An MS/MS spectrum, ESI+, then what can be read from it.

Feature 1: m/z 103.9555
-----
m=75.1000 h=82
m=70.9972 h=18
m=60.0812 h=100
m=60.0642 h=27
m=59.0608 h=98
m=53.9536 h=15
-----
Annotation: No confident match or formula. tR 799 s.

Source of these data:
Mass spectrometer: Q Exactive
Method: C18 RP-UHPLC positive, Q Exactive
Run type: blank
Title: cheese cultures - Jan 2018
